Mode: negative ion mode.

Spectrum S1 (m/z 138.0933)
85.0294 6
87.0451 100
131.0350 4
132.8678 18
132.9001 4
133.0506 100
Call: Not annotated.

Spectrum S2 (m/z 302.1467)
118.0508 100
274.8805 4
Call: Best ion formula, uncertain: C11H20N5O5-.

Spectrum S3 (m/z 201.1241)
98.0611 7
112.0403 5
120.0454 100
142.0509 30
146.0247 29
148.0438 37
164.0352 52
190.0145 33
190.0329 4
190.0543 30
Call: Best ion formula, uncertain: C9H17N2O3-. Much of the strong signal is not assigned to this ion.

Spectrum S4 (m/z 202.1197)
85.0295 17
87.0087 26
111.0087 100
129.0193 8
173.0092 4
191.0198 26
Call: Fragments with one fitting formula: 87.0087 C3H3O3-, 85.0295 C4H5O2-.

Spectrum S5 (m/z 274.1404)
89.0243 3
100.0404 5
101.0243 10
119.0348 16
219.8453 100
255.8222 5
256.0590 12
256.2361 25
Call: Fragments with one fitting formula: 101.0243 C4H5O3-, 100.0404 C4H6NO2-.

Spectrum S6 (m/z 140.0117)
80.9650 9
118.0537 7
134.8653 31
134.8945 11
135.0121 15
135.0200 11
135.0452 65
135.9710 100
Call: Best ion formula, uncertain: C2H7NO4P-. Much of the strong signal is not assigned to this ion.

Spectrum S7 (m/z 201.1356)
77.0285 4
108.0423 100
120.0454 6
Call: Best ion formula, uncertain: C8H17N4O2-. Much of the strong signal is not assigned to this ion.

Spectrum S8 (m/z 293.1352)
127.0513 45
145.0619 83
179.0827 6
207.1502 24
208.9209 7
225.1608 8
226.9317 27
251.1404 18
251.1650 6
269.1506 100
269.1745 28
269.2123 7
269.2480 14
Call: Fragments with one fitting formula: 145.0619 C5H9N2O3-, 127.0513 C5H7N2O2-.

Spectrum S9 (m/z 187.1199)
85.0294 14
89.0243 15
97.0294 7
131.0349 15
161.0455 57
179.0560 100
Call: Best ion formula, uncertain: C7H15N4O2-. Much of the strong signal is not assigned to this ion.

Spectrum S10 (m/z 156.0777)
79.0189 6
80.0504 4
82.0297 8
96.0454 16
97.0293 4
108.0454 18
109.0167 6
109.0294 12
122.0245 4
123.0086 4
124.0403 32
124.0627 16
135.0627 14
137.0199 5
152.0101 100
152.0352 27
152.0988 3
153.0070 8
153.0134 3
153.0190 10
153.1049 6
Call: Fragments with one fitting formula: 82.0297 C4H4NO-, 79.0189 C5H3O-.

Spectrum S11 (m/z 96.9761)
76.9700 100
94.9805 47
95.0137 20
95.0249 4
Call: Mass differences fit HF to 76.9700.

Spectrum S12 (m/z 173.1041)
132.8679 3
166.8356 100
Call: Best ion formula, uncertain: C6H13N4O2-. Much of the strong signal is not assigned to this ion.

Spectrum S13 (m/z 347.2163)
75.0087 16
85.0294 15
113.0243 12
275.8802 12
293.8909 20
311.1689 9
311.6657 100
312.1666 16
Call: Fragments with one fitting formula: 113.0243 C5H5O3-, 85.0294 C4H5O2-, 75.0087 C2H3O3-.

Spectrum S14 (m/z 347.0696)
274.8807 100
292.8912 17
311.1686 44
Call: Likely inorganic or metal-containing ion.

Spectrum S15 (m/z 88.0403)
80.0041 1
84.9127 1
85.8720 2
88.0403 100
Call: Best ion formula, uncertain: C3H6NO2-.

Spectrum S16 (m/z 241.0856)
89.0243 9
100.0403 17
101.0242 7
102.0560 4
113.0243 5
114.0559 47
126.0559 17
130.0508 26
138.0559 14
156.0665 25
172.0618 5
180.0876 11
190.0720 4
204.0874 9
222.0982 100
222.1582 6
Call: Fragments with one fitting formula: 113.0243 C5H5O3-, 101.0242 C4H5O3-, 89.0243 C3H5O3-.
